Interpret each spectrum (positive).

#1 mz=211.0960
55.0548;254
67.0546;146
71.0494;129
79.0545;128
81.0337;198
81.0701;194
83.0493;167
83.0857;120
85.0649;866 [C5H9O+]
93.0699;149
95.0492;305
95.0856;145
99.0441;1022 [C5H7O2+]
101.0598;382
105.0335;5742 [C7H5O+]
105.0697;234
106.0368;458
107.0854;120
113.0597;614 [C6H9O2+ loss of C5H6O2]
119.0854;181
133.1012;705 [C10H13+ loss of CH2O4]
147.1169;255
149.0598;10000 [C9H9O2+ loss of C2H6O2]
150.0631;1105
157.1013;165
175.1118;402
175.1480;119
193.1222;368
Call: Tentatively 2-(2-Hydroxyethoxy)ethyl benzoate, O=C(OCCOCCO)c1ccccc1 or a related isomer (C11H14O4, [M+H]+). It comes off at 181 s.
Possible structures for C11H14O4 [M+H]+ (probability): 2-(2-Hydroxyethoxy)ethyl benzoate, O=C(OCCOCCO)c1ccccc1, p=0.43 | something else, p=0.57

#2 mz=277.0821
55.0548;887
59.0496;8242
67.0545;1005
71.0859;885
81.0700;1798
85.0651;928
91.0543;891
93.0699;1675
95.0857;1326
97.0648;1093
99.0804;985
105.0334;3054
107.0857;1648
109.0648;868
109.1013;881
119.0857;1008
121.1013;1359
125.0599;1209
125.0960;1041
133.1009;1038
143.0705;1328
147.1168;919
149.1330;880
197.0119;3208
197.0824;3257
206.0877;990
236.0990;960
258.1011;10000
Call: By mass alone: 133.1009 C10H13+, 121.1013 C9H13+, 119.0857 C9H11+, 109.1013 C8H13+, 107.0857 C8H11+, 95.0857 C7H11+, 93.0699 C7H9+, 91.0543 C7H7+, 85.0651 C5H9O+, 81.0700 C6H9+, 71.0859 C5H11+, 67.0545 C5H7+, 59.0496 C3H7O+, 55.0548 C4H7+. Formula: undetermined. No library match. It comes off at 182 s.

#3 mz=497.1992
91.0543;1234 [C7H7+]
93.0699;673 [C7H9+]
95.0492;3618 [C6H7O+]
105.0700;1067 [C8H9+]
117.0699;7344 [C9H9+]
118.0732;764
121.0648;671 [C8H9O+]
129.0699;975 [C10H9+]
131.0855;2113 [C10H11+]
133.1012;2502 [C10H13+]
142.0780;469
147.1171;453 [C11H15+]
157.1013;1866 [C12H13+]
163.0282;483
175.1118;4080 [C12H15O+]
176.1150;546
197.0936;721 [C12H14NaO+]
235.1330;540 [C14H19O3+]
257.1145;1415 [C14H18NaO3+]
259.0938;1825 [C13H16NaO4+]
261.1095;1299 [C13H18NaO4+]
317.1356;2510 [C16H22NaO5+]
318.1396;438
377.1571;4390
378.1607;895
437.1781;6436 [C20H30NaO9+ loss of C2H4O2]
438.1816;1577
497.1992;10000 [C22H34NaO11+ precursor]
Call: C22H34NaO11+; most likely C22H34O11 as [M+Na]+. No structure assigned. It comes off at 183 s.

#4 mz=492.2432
71.0494;352
79.0544;350
83.0493;270
91.0542;1230 [C7H7+]
93.0699;458 [C7H9+]
95.0492;4380 [C6H7O+]
96.0523;272
105.0699;920 [C8H9+]
117.0699;10000 [C9H9+]
118.0731;990
121.0648;728 [C8H9O+]
129.0698;1074 [C10H9+]
131.0855;2150 [C10H11+]
133.0648;291
133.1011;2352 [C10H13+]
134.1044;260
142.0776;466
147.0804;478 [C10H11O+]
147.1168;348
157.1013;2625 [C12H13+]
158.1047;387
175.1118;7915 [C12H15O+]
176.1151;1091
193.1222;296
235.1328;1968 [C14H19O3+]
236.1363;346
295.1533;891 [C16H23O5+]
355.1751;797 [C18H27O7+]
Call: C22H38NO11+; most likely C22H34O11 as [M+NH4]+. No structure assigned. It comes off at 183 s.

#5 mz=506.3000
59.0496;1454 [C3H7O+]
81.0701;676 [C6H9+]
83.0492;868 [C5H7O+]
83.0856;630 [C6H11+]
93.0699;702 [C7H9+]
95.0855;647 [C7H11+]
97.1012;1794 [C7H13+]
107.0856;1027 [C8H11+]
121.1011;1536 [C9H13+]
125.0960;3306 [C8H13O+]
135.1165;854 [C10H15+]
139.1121;1021 [C9H15O+]
145.1011;773 [C11H13+]
163.1120;1620 [C11H15O+]
171.1019;872 [C9H15O3+]
181.1225;672 [C11H17O2+]
189.1121;2917 [C9H17O4+]
227.1279;7690 [C12H19O4+]
228.1314;958
245.1382;10000 [C12H21O5+]
246.1424;984
251.1252;1572
265.1421;785 [C15H21O4+]
267.1557;581
283.1540;673 [C15H23O5+]
301.1637;2212 [C15H25O6+]
471.2585;2266 [C24H39O9+ loss of H2O + NH3]
472.2610;858
Call: Best ion formula, uncertain: C24H44NO10+. It comes off at 183 s.

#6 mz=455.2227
67.0544;123 [C5H7+]
81.0701;146 [C6H9+]
83.0853;123 [C6H11+]
89.0596;234 [C4H9O2+]
95.0852;141 [C7H11+]
97.1010;268 [C7H13+]
99.0440;200 [C5H7O2+]
107.0856;183 [C8H11+]
109.0645;140 [C7H9O+]
109.1015;175 [C8H13+]
125.0960;436 [C8H13O+]
127.0749;108 [C7H11O2+]
133.0854;121 [C6H13O3+]
143.1062;109 [C8H15O2+]
149.0594;195 [C9H9O2+]
149.0955;125 [C10H13O+]
153.0907;119 [C9H13O2+]
165.0903;125 [C10H13O2+]
189.1120;397 [C9H17O4+]
199.1330;204 [C11H19O3+]
211.0941;1378 [C9H16NaO4+]
212.0971;140
245.1384;256 [C12H21O5+]
267.1199;1048 [C12H20NaO5+]
268.1223;141
409.2565;729
410.2589;134
455.2231;10000 [C21H36NaO9+ precursor]
Call: Best ion formula, uncertain: C21H36NaO9+. It comes off at 184 s.

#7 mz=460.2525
59.0496;3787 [C3H7O+]
71.0495;1334 [C4H7O+]
83.0493;1079 [C5H7O+]
89.0597;1505 [C4H9O2+]
93.0699;1052 [C7H9+]
95.0856;1231 [C7H11+]
99.0442;1927 [C5H7O2+]
101.0597;784 [C5H9O2+]
107.0855;1024 [C8H11+]
109.0650;776 [C7H9O+]
119.0857;1129 [C9H11+]
121.0647;1089 [C8H9O+]
123.0805;1185 [C8H11O+]
125.0960;1206 [C8H13O+]
131.0856;969 [C10H11+]
133.1013;997 [C10H13+]
149.0600;1093 [C9H9O2+]
149.0964;835 [C10H13O+]
153.0915;779 [C9H13O2+]
163.1120;1140 [C11H15O+]
165.0912;958 [C10H13O2+]
175.1119;3098 [C12H15O+]
183.1017;989 [C10H15O3+]
199.0962;1214 [C10H15O4+]
227.1273;1493 [C12H19O4+]
235.1330;10000 [C14H19O3+]
236.1373;1439
295.1523;1642 [C16H23O5+]
Call: Best ion formula, uncertain: C22H38NO9+. It comes off at 184 s.

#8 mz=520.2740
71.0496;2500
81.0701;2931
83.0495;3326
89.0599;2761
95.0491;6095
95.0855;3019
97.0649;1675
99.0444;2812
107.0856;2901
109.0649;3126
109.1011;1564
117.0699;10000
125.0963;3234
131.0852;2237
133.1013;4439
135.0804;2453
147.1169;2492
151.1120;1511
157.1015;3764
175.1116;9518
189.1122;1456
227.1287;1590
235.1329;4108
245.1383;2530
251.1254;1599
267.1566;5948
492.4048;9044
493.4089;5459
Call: By mass alone: 157.1015 C12H13+, 151.1120 C10H15O+, 147.1169 C11H15+, 133.1013 C10H13+, 131.0852 C10H11+, 117.0699 C9H9+, 109.1011 C8H13+, 107.0856 C8H11+, 99.0444 C5H7O2+, 95.0855 C7H11+, 89.0599 C4H9O2+, 83.0495 C5H7O+, 81.0701 C6H9+, 71.0496 C4H7O+. Formula: undetermined. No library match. It comes off at 185 s.

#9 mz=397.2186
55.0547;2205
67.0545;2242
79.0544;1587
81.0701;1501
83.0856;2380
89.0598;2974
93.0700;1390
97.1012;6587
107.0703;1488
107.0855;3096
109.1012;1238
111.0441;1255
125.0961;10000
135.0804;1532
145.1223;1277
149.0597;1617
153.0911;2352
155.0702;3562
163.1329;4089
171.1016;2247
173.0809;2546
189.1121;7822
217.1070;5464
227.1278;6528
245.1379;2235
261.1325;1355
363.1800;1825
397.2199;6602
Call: By mass alone: 163.1329 C8H19O3+, 109.1012 C8H13+, 107.0855 C8H11+, 107.0703 C4H11O3+, 97.1012 C7H13+, 93.0700 C7H9+, 89.0598 C4H9O2+, 83.0856 C6H11+, 81.0701 C6H9+, 79.0544 C6H7+, 67.0545 C5H7+, 55.0547 C4H7+. Ranked ion formulas (unconfirmed): C19H34NaO7+ (100% of fragment height). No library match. It comes off at 185 s.

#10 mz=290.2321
55.0547;4543 [C4H7+]
57.0703;4634 [C4H9+]
67.0546;4036 [C5H7+]
69.0703;7910 [C5H9+]
71.0495;5688 [C4H7O+]
81.0701;8594 [C6H9+]
83.0857;8164 [C6H11+]
85.0649;4807 [C5H9O+]
93.0698;6245 [C7H9+]
95.0490;3923 [C6H7O+]
95.0856;9619 [C7H11+]
97.1012;7271 [C7H13+]
99.0440;4316 [C5H7O2+]
99.0804;3901 [C6H11O+]
107.0855;7124 [C8H11+]
109.1012;6558 [C8H13+]
113.0597;7114 [C6H9O2+]
119.0856;5557 [C9H11+]
121.1009;4761 [C9H13+]
123.0807;5630 [C8H11O+]
125.0962;5801 [C8H13O+]
133.1011;5669 [C10H13+]
135.1167;4050 [C10H15+]
147.1171;4778 [C11H15+]
167.1430;10000
217.1962;4153
227.1626;4180
273.1847;7524
Call: Best ion formula, uncertain: C15H32NO4+. Another ion of the same compound would help confirm this. It comes off at 185 s.

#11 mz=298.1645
67.0546;1707 [C5H7+]
69.0702;1653 [C5H9+]
71.0494;1543 [C4H7O+]
81.0700;3037 [C6H9+]
83.0493;1909 [C5H7O+]
87.0441;1511 [C4H7O2+]
93.0700;2222 [C7H9+]
95.0856;7314 [C7H11+]
99.0441;1792 [C5H7O2+]
99.0805;2842 [C6H11O+]
105.0335;4995 [C7H5O+]
107.0855;3914 [C8H11+]
109.0647;1935 [C7H9O+]
109.1011;2900 [C8H13+]
111.0805;1887 [C7H11O+]
119.0856;1854 [C9H11+]
121.1010;1837 [C9H13+]
123.0806;2554 [C8H11O+]
125.0961;3499 [C8H13O+]
133.0649;2659 [C9H9O+]
137.0962;2052 [C9H13O+]
141.0911;1621 [C8H13O2+]
149.0598;10000 [C9H9O2+]
153.0912;1686 [C9H13O2+]
155.1067;2976 [C9H15O2+]
163.0756;1892 [C10H11O2+]
232.9279;1775
263.1642;1960
Call: C15H24NO5+; most likely C15H20O5 as [M+NH4]+. No structure assigned. It comes off at 186 s.

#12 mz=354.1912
59.0497;2001 [C3H7O+]
71.0494;992 [C4H7O+]
81.0700;1256 [C6H9+]
83.0494;1165 [C5H7O+]
91.0543;1658 [C7H7+]
93.0700;1489 [C7H9+]
95.0492;3976 [C6H7O+]
99.0441;2824 [C5H7O2+]
105.0698;1898 [C8H9+]
107.0852;892 [C8H11+]
109.0650;1309 [C7H9O+]
117.0700;4025 [C9H9+]
119.0854;953 [C9H11+]
123.0799;890 [C8H11O+]
129.0700;1040 [C10H9+]
131.0855;3365 [C10H11+]
133.1012;4569 [C10H13+]
135.0805;1267 [C9H11O+]
142.0778;1153 [C11H10+•]
145.0648;4487 [C10H9O+]
147.0800;919 [C10H11O+]
147.1169;940 [C11H15+]
149.0598;4389 [C9H9O2+]
157.1014;1901 [C12H13+]
163.0755;10000 [C10H11O2+]
175.1118;7408 [C12H15O+]
193.1229;1143 [C12H17O2+]
235.1327;7014 [C14H19O3+]
Call: Best ion formula, uncertain: C16H29NNaO6+. Another ion of the same compound would help confirm this. It comes off at 187 s.

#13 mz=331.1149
67.0546;100 [C5H7+]
71.0859;67
81.0700;293 [C6H9+]
83.0858;82
85.0648;132 [C5H9O+]
93.0699;99 [C7H9+]
95.0855;207 [C7H11+]
97.1013;109 [C7H13+]
99.0441;80
105.0335;191 [C7H5O+]
107.0854;139 [C8H11+]
109.0648;138 [C7H9O+]
109.1014;109 [C8H13+]
113.0960;88
121.1011;88
123.1169;69
125.0962;185 [C8H13O+]
127.0754;442 [C7H11O2+]
149.0598;2290 [C9H9O2+]
155.1065;64
171.1020;135 [C9H15O3+]
189.1121;495 [C9H17O4+]
209.0596;80
253.0862;173 [C16H13O3+ loss of H7NaO3]
277.2160;197
294.2132;63
295.2262;92
331.1150;10000 [C16H20NaO6+ precursor]
Call: C16H20NaO6+; most likely C16H20O6 as [M+Na]+. No structure assigned. Another ion of the same compound would help confirm this. It comes off at 187 s.

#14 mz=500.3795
57.0340;603 [C3H5O+]
59.0496;10000 [C3H7O+]
60.0530;273
99.0804;171
101.0961;163
115.0754;369
117.0910;3845 [C6H13O2+]
118.0944;221
175.1329;1460 [C9H19O3+]
176.1363;135
233.1748;494 [C12H25O4+]
251.1855;104
447.3468;236
483.3531;128
Call: [M+NH4]+ of C24H50O9, probably PPG (8), CC(O)COC(C)COC(C)COC(C)COC(C)COC(C)COC(C)COC(C)CO. It comes off at 187 s.
Possible structures for C24H50O9 [M+NH4]+ (probability): PPG (8), CC(O)COC(C)COC(C)COC(C)COC(C)COC(C)COC(C)COC(C)CO, p=0.72 | CC(O)COC(C)COC(C)COC(C)COCC(C)OCC(C)OCC(C)OCC(C)O, p=0.06 | something else, p=0.22

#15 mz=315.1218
59.0496;219
67.0546;135
81.0700;197
93.0700;264
95.0492;131
95.0856;225
97.1012;139
99.0441;130
105.0335;1663 [C7H5O+]
106.0368;105
107.0856;154
109.0648;135
109.1014;147
111.0804;146
121.1010;109
123.0805;110
125.0961;262
127.0754;121
141.0909;119
149.0598;10000 [C9H9O2+]
150.0631;964
153.0699;325
181.0649;228
189.1125;151
209.0598;6084 [C14H9O2+]
210.0630;964
253.0858;4568 [C16H13O3+ loss of C2H6O2]
254.0891;806
Call: Tentatively Diethylene glycol dibenzoate, O=C(OCCOCCOC(=O)c1ccccc1)c1ccccc1 or a related isomer (C18H18O5, [M+H]+). It comes off at 188 s.

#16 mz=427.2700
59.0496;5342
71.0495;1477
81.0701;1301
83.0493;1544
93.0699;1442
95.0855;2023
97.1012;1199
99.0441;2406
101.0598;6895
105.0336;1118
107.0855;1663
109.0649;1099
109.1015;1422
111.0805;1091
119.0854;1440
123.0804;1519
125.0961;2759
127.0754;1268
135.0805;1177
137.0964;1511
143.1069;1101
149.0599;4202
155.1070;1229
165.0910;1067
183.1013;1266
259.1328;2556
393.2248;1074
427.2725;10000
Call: By mass alone: 155.1070 C9H15O2+, 137.0964 C9H13O+, 119.0854 C9H11+, 109.1015 C8H13+, 107.0855 C8H11+, 97.1012 C7H13+, 95.0855 C7H11+, 93.0699 C7H9+, 81.0701 C6H9+, 71.0495 C4H7O+, 59.0496 C3H7O+. Ranked ion formulas (unconfirmed): C23H39O7+ (94% of fragment height); C24H35N4O3+ (100% of fragment height). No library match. It comes off at 188 s.

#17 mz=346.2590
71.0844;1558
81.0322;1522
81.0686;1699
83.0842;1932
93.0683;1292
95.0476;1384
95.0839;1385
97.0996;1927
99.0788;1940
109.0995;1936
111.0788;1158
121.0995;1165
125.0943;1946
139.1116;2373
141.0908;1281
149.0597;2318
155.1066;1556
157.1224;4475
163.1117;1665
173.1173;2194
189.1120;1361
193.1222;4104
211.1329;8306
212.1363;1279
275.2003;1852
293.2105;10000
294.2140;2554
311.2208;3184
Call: Composition C18H36NO5+; not identified further. Another ion of the same compound would help confirm this. It comes off at 188 s.

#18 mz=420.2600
55.0548;1375 [C4H7+]
67.0546;1787 [C5H7+]
81.0700;2012 [C6H9+]
83.0856;2262 [C6H11+]
93.0699;1597 [C7H9+]
95.0855;5815 [C7H11+]
97.1012;4927 [C7H13+]
107.0854;2162 [C8H11+]
109.1011;1989 [C8H13+]
121.1011;2052 [C9H13+]
123.0418;1609
125.0961;6196 [C8H13O+]
133.1013;1407 [C10H13+]
139.1116;2393 [C9H15O+]
149.0598;2644 [C9H9O2+]
171.1017;1305 [C9H15O3+]
189.1121;4355 [C9H17O4+]
203.1275;2289 [C10H19O4+]
213.1123;2869 [C11H17O4+]
215.1277;4653 [C11H19O4+]
227.1279;10000 [C12H19O4+]
228.1317;1191
229.1436;1343 [C12H21O4+]
231.1226;1508 [C11H19O5+]
245.1381;3889 [C12H21O5+]
385.2220;7876 [C20H33O7+ loss of H2O + NH3]
386.2255;1866
401.2540;2976
Call: Best ion formula, uncertain: C20H38NO8+. It comes off at 188 s.

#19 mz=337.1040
71.0495;318 [C4H7O+]
71.0859;274 [C5H11+]
79.0544;299 [C6H7+]
81.0701;464 [C6H9+]
89.0599;263 [C4H9O2+]
93.0699;460 [C7H9+]
95.0855;636 [C7H11+]
99.0440;389 [C5H7O2+]
99.0806;266 [C6H11O+]
101.0598;1864 [C5H9O2+]
105.0335;310 [C7H5O+]
107.0855;446 [C8H11+]
109.0648;376 [C7H9O+]
109.1015;465 [C8H13+]
111.0802;349 [C7H11O+]
119.0855;391 [C9H11+]
123.0804;279 [C8H11O+]
125.0963;358 [C8H13O+]
133.1011;256 [C10H13+]
135.0802;281 [C9H11O+]
149.0597;333 [C9H9O2+]
155.0315;443
167.1066;255 [C10H15O2+]
273.1379;262
291.1194;312
301.1797;251
319.1889;395
337.1043;10000 [C15H22KO6+ precursor]
Call: Best ion formula, uncertain: C15H22KO6+. A better scan would help confirm this. It comes off at 189 s.

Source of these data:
Sample origin: Homo sapiens
Instrument: Q Exactive
Sample metadata: method: C18 reverse phase, positive ESI, Q Exactive; time: day 4; material: arm skin swab; extract: ethanol-water (9:1)
Accession: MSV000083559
